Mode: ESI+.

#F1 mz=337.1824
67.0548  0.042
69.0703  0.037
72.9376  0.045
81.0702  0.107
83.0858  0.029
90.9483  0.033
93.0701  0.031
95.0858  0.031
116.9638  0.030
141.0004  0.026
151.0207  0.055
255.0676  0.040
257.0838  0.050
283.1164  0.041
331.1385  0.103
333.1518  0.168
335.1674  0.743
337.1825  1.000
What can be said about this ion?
Small ions: 81.0702 C6H9+, 67.0548 C5H7+. Candidate ion formulas, none certain: C19H29O3S+ (53% of fragment height). Observed at 7.0 min.

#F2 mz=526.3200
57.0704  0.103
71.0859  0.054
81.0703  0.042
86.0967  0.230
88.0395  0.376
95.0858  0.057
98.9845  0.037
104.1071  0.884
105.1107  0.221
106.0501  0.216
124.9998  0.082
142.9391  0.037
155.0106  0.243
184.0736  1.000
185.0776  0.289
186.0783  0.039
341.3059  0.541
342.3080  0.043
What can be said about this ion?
Small ions: 106.0501 C3H8NO3+, 104.1071 C5H14NO+, 95.0858 C7H11+, 88.0395 C3H6NO2+, 86.0967 C5H12N+, 71.0859 C5H11+, 57.0704 C4H9+. Often a marker: 104.1071 (choline); isomers are possible. Observed at 6.8 min.

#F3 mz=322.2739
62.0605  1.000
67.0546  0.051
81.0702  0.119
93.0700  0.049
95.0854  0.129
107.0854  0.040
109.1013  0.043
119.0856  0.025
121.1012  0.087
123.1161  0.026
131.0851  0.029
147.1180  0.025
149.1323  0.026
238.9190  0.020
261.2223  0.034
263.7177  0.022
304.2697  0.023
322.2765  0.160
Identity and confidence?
Tentatively the lipid NAE 18:3 (C20H35NO2, [M+H]+). Observed at 6.5 min.
Peak formulas, by exact mass: 322.2765 = C20H36NO2+ (precursor); 121.1012 = C9H13+; 109.1013 = C8H13+; 95.0854 = C7H11+; 93.0700 = C7H9+; 81.0702 = C6H9+; 67.0546 = C5H7+; 62.0605 = C2H8NO+

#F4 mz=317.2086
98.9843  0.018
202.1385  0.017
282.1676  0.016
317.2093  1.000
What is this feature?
Ion formula probably C18H30NaO3+. A better scan would help confirm this. Observed at 6.4 min.

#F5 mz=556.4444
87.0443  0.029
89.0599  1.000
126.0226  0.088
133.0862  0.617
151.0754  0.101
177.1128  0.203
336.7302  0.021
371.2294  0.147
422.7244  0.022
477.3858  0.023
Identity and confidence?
[M+NH4]+ of C28H58O9; probably Octaethylene glycol monododecyl ether, CCCCCCCCCCCCOCCOCCOCCOCCOCCOCCOCCOCCO or a near isomer. Class: Organooxygen compounds. Observed at 6.9 min.
Peak formulas, by exact mass: 371.2294 = C16H35O9+ (loss of C12H27N); 177.1128 = C8H17O4+; 151.0754 = C9H11O2+; 133.0862 = C6H13O3+; 89.0599 = C4H9O2+
Ranked candidates for C28H58O9 [M+NH4]+: 0.74 Octaethylene glycol monododecyl ether, CCCCCCCCCCCCOCCOCCOCCOCCOCCOCCOCCOCCO; 0.26 not listed

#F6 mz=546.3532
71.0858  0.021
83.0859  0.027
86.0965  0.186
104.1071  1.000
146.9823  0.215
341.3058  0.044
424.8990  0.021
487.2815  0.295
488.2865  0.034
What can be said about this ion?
C26H54NNaO7P+; most likely C26H54NO7P as [M+Na]+. No structure assigned. Class: Glycerophospholipids. Observed at 6.8 min.
Peak formulas, by exact mass: 487.2815 = C23H45NaO7P+ (loss of C3H9N); 341.3058 = C21H41O3+; 146.9823 = C2H5NaO4P+; 104.1071 = C5H14NO+; 86.0965 = C5H12N+

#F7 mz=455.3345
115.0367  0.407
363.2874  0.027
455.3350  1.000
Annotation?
C24H48NaO6+; most likely C24H48O6 as [M+Na]+. No structure assigned. Observed at 7.0 min.
Peak formulas, by exact mass: 455.3350 = C24H48NaO6+ (precursor); 363.2874 = C21H40NaO3+ (loss of C3H8O3); 115.0367 = C3H8NaO3+

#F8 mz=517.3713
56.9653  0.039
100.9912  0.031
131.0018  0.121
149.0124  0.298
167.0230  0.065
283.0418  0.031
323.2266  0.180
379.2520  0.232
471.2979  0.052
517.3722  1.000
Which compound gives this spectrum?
Composition C26H54NaO8+; not identified further. This ion alone may not settle the call. Observed at 7.0 min.

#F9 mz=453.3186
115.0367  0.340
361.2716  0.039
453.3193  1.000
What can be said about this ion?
C24H46NaO6+; most likely C24H46O6 as [M+Na]+. No structure assigned. Observed at 6.5 min.
Peak formulas, by exact mass: 453.3193 = C24H46NaO6+ (precursor); 361.2716 = C21H38NaO3+ (loss of C3H8O3); 115.0367 = C3H8NaO3+

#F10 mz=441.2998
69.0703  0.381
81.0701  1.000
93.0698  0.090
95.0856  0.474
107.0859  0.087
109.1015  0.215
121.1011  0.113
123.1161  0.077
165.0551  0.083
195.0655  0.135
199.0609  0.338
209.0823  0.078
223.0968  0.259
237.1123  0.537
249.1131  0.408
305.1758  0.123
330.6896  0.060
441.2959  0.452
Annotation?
C28H41O4+; most likely C28H40O4 as [M+H]+. No structure assigned. Observed at 6.4 min.
Peak formulas, by exact mass: 441.2959 = C28H41O4+ (precursor); 305.1758 = C18H25O4+ (loss of C10H16); 249.1131 = C14H17O4+ (loss of C14H24); 237.1123 = C13H17O4+; 223.0968 = C12H15O4+; 195.0655 = C10H11O4+; 165.0551 = C9H9O3+; 123.1161 = C9H15+; 121.1011 = C9H13+; 109.1015 = C8H13+; 107.0859 = C8H11+; 95.0856 = C7H11+; 93.0698 = C7H9+; 81.0701 = C6H9+; 69.0703 = C5H9+
Ranked candidates for C28H40O4 [M+H]+: 0.05 CC(C)=CCCC(C)=CCC1(CC=C(C)C)C(=O)C(CC=C(C)C)=C(O)C(C(=O)O)=C1C; 0.04 CC(=O)C1=C(O)C2(CC=C(C)C)CC(CC=C(C)C)C(C)(C)C(CC=C(C)C)(C1=O)C2=O; 0.04 CC(C)=CCC(=O)C1=C(O)C2(C)CC(CC=C(C)C)C(C)(C)C(CC=C(C)C)(C1=O)C2=O; 0.03 CC(=O)c1c(O)cc(OCC=C(C)CCC=C(C)C)c(CC=C(C)CCC=C(C)C)c1O; 0.84 not listed

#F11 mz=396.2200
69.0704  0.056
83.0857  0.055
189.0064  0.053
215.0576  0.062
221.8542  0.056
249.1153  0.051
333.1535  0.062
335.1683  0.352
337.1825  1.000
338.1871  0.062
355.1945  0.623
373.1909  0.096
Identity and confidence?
Candidate ion formulas, none certain: C21H34NO4S+ (83% of fragment height). Top candidate: [M+H]+ of C21H33NO4S. Assuming C21H34NO4S+: fragments: 355.1945 C19H31O4S+, 337.1825 C19H29O3S+, 335.1683 C19H27O3S+, 333.1535 C19H25O3S+, 249.1153 C11H21O4S+, 83.0857 C6H11+, 69.0704 C5H9+. Observed at 7.0 min.

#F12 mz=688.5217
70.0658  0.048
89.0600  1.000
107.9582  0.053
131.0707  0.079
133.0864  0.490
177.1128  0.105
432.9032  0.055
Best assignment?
C34H74NO12+; most likely C34H70O12 as [M+NH4]+. No structure assigned. Class: Organooxygen compounds. Observed at 6.9 min.
Peak formulas, by exact mass: 177.1128 = C8H17O4+; 133.0864 = C6H13O3+; 131.0707 = C6H11O3+; 89.0600 = C4H9O2+
Ranked candidates for C34H70O12 [M+NH4]+: 0.36 CCCCCCCCCCCCOCCOCCOCCOCCOCCOCCOCCOCCOCCOCCOCCO; 0.04 CCCCCCCCCCC(C)OCCOCCOCCOCCOCCOCCOCCOCCOCCOCCOCCO (in silico); 0.60 not listed

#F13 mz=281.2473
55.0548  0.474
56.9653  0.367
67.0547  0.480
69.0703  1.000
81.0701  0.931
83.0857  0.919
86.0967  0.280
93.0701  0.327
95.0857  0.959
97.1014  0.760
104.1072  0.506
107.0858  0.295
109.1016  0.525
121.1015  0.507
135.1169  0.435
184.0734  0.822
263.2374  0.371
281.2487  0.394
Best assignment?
Mass differences fit H2O to 263.2374. Small ions: 135.1169 C10H15+, 121.1015 C9H13+, 109.1016 C8H13+, 107.0858 C8H11+, 97.1014 C7H13+, 95.0857 C7H11+, 93.0701 C7H9+, 83.0857 C6H11+, 81.0701 C6H9+, 69.0703 C5H9+, 67.0547 C5H7+, 55.0548 C4H7+. Observed at 6.5 min.

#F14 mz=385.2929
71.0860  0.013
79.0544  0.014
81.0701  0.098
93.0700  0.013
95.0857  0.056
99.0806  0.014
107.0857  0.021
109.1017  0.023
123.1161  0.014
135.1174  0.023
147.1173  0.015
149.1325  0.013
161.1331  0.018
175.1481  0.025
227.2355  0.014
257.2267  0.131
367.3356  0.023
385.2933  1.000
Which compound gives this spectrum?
[M+Na]+ of C20H42O5; probably 3,6,9,12-Tetraoxatetracosan-1-ol, CCCCCCCCCCCCOCCOCCOCCOCCO or a near isomer. This ion alone may not settle the call. Observed at 7.0 min.
Peak formulas, by exact mass: 385.2933 = C20H42NaO5+ (precursor); 257.2267 = C19H29+ (loss of CH13NaO5); 175.1481 = C13H19+; 161.1331 = C12H17+; 149.1325 = C11H17+; 147.1173 = C11H15+; 135.1174 = C10H15+; 123.1161 = C9H15+; 109.1017 = C8H13+; 107.0857 = C8H11+; 99.0806 = C6H11O+; 95.0857 = C7H11+; 93.0700 = C7H9+; 81.0701 = C6H9+; 79.0544 = C6H7+; 71.0860 = C5H11+

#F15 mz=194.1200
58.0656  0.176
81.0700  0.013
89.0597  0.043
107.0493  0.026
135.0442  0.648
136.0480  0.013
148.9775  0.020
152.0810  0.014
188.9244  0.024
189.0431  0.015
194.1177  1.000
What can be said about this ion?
C11H16NO2+; most likely C11H15NO2 as [M+H]+. No structure assigned. Observed at 7.0 min.
Peak formulas, by exact mass: 194.1177 = C11H16NO2+ (precursor); 135.0442 = C8H7O2+ (loss of C3H9N); 58.0656 = C3H8N+ (loss of C8H8O2)
Ranked candidates for C11H15NO2 [M+H]+: 0.29 Butyl 4-aminobenzoate, CCCCOC(=O)c1ccc(N)cc1; 0.07 pentyl pyridine-4-carboxylate, CCCCCOC(=O)c1ccncc1; 0.64 not listed

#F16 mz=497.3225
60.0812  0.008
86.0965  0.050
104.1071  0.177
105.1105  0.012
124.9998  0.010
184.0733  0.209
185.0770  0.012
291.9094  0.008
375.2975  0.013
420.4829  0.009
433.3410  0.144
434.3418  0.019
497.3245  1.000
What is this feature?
Small ions: 104.1071 C5H14NO+, 86.0965 C5H12N+. Often a marker: 104.1071 (choline); isomers are possible. Observed at 6.5 min.

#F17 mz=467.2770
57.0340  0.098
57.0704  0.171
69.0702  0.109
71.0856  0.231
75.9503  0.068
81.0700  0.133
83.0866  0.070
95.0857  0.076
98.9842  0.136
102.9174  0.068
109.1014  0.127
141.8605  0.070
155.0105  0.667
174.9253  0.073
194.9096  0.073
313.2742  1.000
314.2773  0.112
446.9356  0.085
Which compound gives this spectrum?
Ion formula probably C22H44O8P+. Observed at 6.6 min.
Peak formulas, by exact mass: 313.2742 = C19H37O3+ (loss of C3H7O5P); 155.0105 = C3H8O5P+; 109.1014 = C8H13+; 98.9842 = H4O4P+; 95.0857 = C7H11+; 83.0866 = C6H11+; 81.0700 = C6H9+; 71.0856 = C5H11+; 69.0702 = C5H9+; 57.0704 = C4H9+; 57.0340 = C3H5O+

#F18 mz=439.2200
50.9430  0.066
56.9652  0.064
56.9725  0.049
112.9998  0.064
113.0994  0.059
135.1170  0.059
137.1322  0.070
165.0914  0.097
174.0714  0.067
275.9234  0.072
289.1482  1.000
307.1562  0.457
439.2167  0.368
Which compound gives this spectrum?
Small ions: 137.1322 C10H17+, 135.1170 C10H15+. Observed at 6.8 min.

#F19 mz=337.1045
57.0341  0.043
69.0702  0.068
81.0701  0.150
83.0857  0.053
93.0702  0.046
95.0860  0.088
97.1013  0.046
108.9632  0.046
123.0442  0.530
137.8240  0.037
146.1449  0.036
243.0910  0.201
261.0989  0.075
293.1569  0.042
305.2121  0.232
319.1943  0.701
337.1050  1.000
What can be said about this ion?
Ion formula probably C18H18NaO5+. A better scan would help confirm this. Observed at 6.6 min.

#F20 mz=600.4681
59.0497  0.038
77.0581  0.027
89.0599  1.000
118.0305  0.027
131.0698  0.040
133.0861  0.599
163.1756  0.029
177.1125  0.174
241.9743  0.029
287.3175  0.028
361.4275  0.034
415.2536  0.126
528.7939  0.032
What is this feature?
[M+NH4]+ of C30H62O10; probably Polidocanol, CCCCCCCCCCCCOCCOCCOCCOCCOCCOCCOCCOCCOCCO or a near isomer. Class: Organooxygen compounds. Observed at 6.9 min.
Peak formulas, by exact mass: 415.2536 = C18H39O10+ (loss of C12H27N); 177.1125 = C8H17O4+; 133.0861 = C6H13O3+; 131.0698 = C6H11O3+; 89.0599 = C4H9O2+
Ranked candidates for C30H62O10 [M+NH4]+: 0.85 Polidocanol, CCCCCCCCCCCCOCCOCCOCCOCCOCCOCCOCCOCCOCCO; 0.15 not listed

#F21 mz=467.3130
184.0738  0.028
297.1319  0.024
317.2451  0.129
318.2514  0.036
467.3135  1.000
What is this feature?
Ion formula probably C28H44NaO4+. Observed at 6.9 min.
Peak formulas, by exact mass: 467.3135 = C28H44NaO4+ (precursor); 317.2451 = C19H34NaO2+ (loss of C9H10O2); 184.0738 = C9H12O4+•

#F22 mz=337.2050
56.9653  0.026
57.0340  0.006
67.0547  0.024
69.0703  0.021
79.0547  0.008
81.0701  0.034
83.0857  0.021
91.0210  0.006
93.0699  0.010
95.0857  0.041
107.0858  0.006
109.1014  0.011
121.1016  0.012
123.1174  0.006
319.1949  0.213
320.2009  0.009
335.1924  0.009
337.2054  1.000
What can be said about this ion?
Mass differences fit H2O to 319.1949. Small ions: 121.1016 C9H13+, 95.0857 C7H11+, 83.0857 C6H11+, 81.0701 C6H9+, 69.0703 C5H9+, 67.0547 C5H7+. Candidate ion formulas, none certain: C16H33O5S+ (86% of fragment height). Observed at 6.4 min.

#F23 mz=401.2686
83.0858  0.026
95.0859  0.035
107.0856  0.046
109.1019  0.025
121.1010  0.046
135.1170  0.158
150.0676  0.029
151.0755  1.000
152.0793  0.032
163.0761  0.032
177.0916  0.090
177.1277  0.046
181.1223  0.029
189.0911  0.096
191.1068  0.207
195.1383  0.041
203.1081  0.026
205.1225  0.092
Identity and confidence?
C25H37O4+; most likely C25H36O4 as [M+H]+. No structure assigned. Class: Prenol lipids. Observed at 6.8 min.
Peak formulas, by exact mass: 205.1225 = C13H17O2+ (loss of C12H20O2); 195.1383 = C12H19O2+; 191.1068 = C12H15O2+; 189.0911 = C12H13O2+; 177.1277 = C12H17O+; 177.0916 = C11H13O2+; 151.0755 = C9H11O2+; 135.1170 = C10H15+; 121.1010 = C9H13+; 107.0856 = C8H11+
Ranked candidates for C25H36O4 [M+H]+: 0.51 11'-carboxy-gamma-tocotrienol, CC(=CCCC1(C)CCc2cc(O)c(C)c(C)c2O1)CCC=C(C)CCC(=O)O; 0.08 CCCOC(=O)C(C)=CCCC(C)=CCCC1(C)CCc2cc(O)cc(C)c2O1; 0.41 not listed

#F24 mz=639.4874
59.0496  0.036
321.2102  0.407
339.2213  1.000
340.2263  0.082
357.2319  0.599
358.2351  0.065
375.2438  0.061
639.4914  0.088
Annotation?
Candidate ion formulas, none certain: C43H63N2O2+ (83% of fragment height). Observed at 6.9 min.

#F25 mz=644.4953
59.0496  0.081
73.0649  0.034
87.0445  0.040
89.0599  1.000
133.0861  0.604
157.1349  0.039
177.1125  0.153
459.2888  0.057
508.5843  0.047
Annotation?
C32H70NO11+; most likely C32H66O11 as [M+NH4]+. No structure assigned. Class: Organooxygen compounds. Observed at 6.9 min.
Peak formulas, by exact mass: 177.1125 = C8H17O4+; 133.0861 = C6H13O3+; 89.0599 = C4H9O2+; 59.0496 = C3H7O+
Ranked candidates for C32H66O11 [M+NH4]+: 0.37 CCCCCCCCCCCCOCCOCCOCCOCCOCCOCCOCCOCCOCCOCCO; 0.06 CC(C)CC(C)CC(CC(C)C)OCCOCCOCCOCCOCCOCCOCCOCCOCCOCCO; 0.04 CCCCCCCCCCC(C)OCCOCCOCCOCCOCCOCCOCCOCCOCCOCCO (in silico); 0.53 not listed

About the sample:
Organism: Mus musculus
MS platform: Q Exactive
This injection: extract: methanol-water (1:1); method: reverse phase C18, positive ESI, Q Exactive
Project: ABX 3D Mouse Plates 1-16
